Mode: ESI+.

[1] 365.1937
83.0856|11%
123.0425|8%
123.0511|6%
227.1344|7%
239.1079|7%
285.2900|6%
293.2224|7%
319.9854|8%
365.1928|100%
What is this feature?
Ion formula probably C18H30NaO6+. This scan alone may not settle the call. Elutes at 4.4 min.

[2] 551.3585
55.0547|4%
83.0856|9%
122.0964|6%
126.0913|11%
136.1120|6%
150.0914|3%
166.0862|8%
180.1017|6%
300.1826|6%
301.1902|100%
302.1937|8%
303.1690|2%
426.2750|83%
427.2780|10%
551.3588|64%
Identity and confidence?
Ion formula probably C32H47N4O4+. Elutes at 4.4 min.
Fragment ions: m/z 551.3588 precursor; m/z 426.2750 C25H36N3O3+ (loss of C7H11NO); m/z 301.1902 C18H25N2O2+; m/z 180.1017 C10H14NO2+; m/z 166.0862 C9H12NO2+; m/z 136.1120 C9H14N+; m/z 126.0913 C7H12NO+; m/z 122.0964 C8H12N+; m/z 83.0856 C6H11+; m/z 55.0547 C4H7+

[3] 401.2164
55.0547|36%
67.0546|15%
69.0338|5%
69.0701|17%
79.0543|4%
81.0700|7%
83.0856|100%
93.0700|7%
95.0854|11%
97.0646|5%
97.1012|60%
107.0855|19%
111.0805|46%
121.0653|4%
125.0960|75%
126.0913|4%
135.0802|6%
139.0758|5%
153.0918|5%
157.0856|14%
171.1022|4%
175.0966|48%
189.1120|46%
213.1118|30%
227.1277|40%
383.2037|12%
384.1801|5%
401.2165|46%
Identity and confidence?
Ion formula probably C20H33O8+. Elutes at 4.4 min.
Fragment ions: m/z 401.2165 precursor; m/z 227.1277 C12H19O4+ (loss of C8H14O4); m/z 213.1118 C11H17O4+ (loss of C9H16O4); m/z 189.1120 C9H17O4+; m/z 175.0966 C8H15O4+; m/z 171.1022 C9H15O3+; m/z 157.0856 C8H13O3+; m/z 153.0918 C9H13O2+; m/z 139.0758 C8H11O2+; m/z 135.0802 C9H11O+; m/z 125.0960 C8H13O+; m/z 121.0653 C8H9O+; m/z 111.0805 C7H11O+; m/z 107.0855 C8H11+; m/z 97.1012 C7H13+; m/z 97.0646 C6H9O+; m/z 95.0854 C7H11+; m/z 93.0700 C7H9+; m/z 83.0856 C6H11+; m/z 81.0700 C6H9+; m/z 69.0701 C5H9+; m/z 69.0338 C4H5O+; m/z 67.0546 C5H7+; m/z 55.0547 C4H7+

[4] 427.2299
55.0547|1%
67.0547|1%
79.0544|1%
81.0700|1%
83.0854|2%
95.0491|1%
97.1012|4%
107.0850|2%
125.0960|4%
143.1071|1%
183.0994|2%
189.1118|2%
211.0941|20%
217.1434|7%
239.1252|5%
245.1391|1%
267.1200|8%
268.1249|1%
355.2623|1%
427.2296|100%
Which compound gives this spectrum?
Ion formula probably C20H36NaO8+. Elutes at 4.4 min.
Fragment ions: m/z 427.2296 precursor; m/z 267.1200 C12H20NaO5+ (loss of C8H16O3); m/z 245.1391 C12H21O5+ (loss of C8H15NaO3); m/z 239.1252 C11H20NaO4+ (loss of C9H16O4); m/z 217.1434 C11H21O4+; m/z 211.0941 C9H16NaO4+; m/z 189.1118 C9H17O4+; m/z 183.0994 C8H16NaO3+; m/z 125.0960 C8H13O+; m/z 107.0850 C8H11+; m/z 97.1012 C7H13+; m/z 83.0854 C6H11+

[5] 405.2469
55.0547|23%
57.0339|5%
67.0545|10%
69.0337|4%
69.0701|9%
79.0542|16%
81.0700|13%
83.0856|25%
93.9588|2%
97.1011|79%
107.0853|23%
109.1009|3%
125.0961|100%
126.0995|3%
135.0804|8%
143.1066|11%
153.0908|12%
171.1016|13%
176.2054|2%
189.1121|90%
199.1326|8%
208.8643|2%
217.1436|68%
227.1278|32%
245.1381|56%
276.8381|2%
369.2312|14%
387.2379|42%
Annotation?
Ion formula probably C20H37O8+. Elutes at 4.4 min.
Fragment ions: m/z 387.2379 C20H35O7+ (loss of H2O); m/z 245.1381 C12H21O5+ (loss of C8H16O3); m/z 227.1278 C12H19O4+ (loss of C8H18O4); m/z 217.1436 C11H21O4+ (loss of C9H16O4); m/z 199.1326 C11H19O3+; m/z 189.1121 C9H17O4+; m/z 171.1016 C9H15O3+; m/z 153.0908 C9H13O2+; m/z 143.1066 C8H15O2+; m/z 135.0804 C9H11O+; m/z 125.0961 C8H13O+; m/z 107.0853 C8H11+; m/z 97.1011 C7H13+; m/z 83.0856 C6H11+; m/z 81.0700 C6H9+; m/z 79.0542 C6H7+; m/z 69.0701 C5H9+; m/z 69.0337 C4H5O+; m/z 67.0545 C5H7+; m/z 57.0339 C3H5O+; m/z 55.0547 C4H7+

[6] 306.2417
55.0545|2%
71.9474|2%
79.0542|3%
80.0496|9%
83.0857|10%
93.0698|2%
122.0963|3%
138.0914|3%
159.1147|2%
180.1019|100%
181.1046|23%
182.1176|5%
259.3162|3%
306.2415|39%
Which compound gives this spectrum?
Tentative formulas, best first: C19H32NO2+ (74% of fragment height). If C19H32NO2+: peaks explained: 182.1176 C10H16NO2+, 180.1019 C10H14NO2+, 83.0857 C6H11+, 80.0496 C5H6N+. Elutes at 4.4 min.

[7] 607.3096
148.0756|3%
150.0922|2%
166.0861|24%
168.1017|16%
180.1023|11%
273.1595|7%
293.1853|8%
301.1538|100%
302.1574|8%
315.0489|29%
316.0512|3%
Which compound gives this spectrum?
Composition C33H43N4O7+; not identified further. This scan alone may not settle the call. Elutes at 4.4 min.
Fragment ions: m/z 315.0489 C16H11O7+; m/z 301.1538 C17H21N2O3+; m/z 293.1853 C16H25N2O3+; m/z 273.1595 C16H21N2O2+; m/z 180.1023 C10H14NO2+; m/z 168.1017 C9H14NO2+; m/z 166.0861 C9H12NO2+

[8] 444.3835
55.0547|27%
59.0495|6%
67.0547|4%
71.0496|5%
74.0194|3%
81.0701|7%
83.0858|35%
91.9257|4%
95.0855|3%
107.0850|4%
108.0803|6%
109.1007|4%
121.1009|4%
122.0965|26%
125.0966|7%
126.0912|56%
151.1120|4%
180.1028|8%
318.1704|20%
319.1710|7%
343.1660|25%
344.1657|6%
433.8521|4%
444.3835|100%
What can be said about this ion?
Ion formula probably C29H50NO2+. Elutes at 4.4 min.
Fragment ions: m/z 444.3835 precursor; m/z 180.1028 C10H14NO2+; m/z 151.1120 C10H15O+; m/z 126.0912 C7H12NO+; m/z 125.0966 C8H13O+; m/z 122.0965 C8H12N+; m/z 121.1009 C9H13+; m/z 109.1007 C8H13+; m/z 108.0803 C7H10N+; m/z 107.0850 C8H11+; m/z 95.0855 C7H11+; m/z 83.0858 C6H11+; m/z 81.0701 C6H9+; m/z 71.0496 C4H7O+; m/z 67.0547 C5H7+; m/z 59.0495 C3H7O+; m/z 55.0547 C4H7+

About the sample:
Source: Homo sapiens
Mass spectrometer: Q Exactive
Material: feces
Dilution factor: DF10
Dose: 50 mg feces
Method: C18 RP-UHPLC Q Exactive positive
Study: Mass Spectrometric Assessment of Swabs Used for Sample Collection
Tags: Swab, metabolomics, GNPS, feces
Accession: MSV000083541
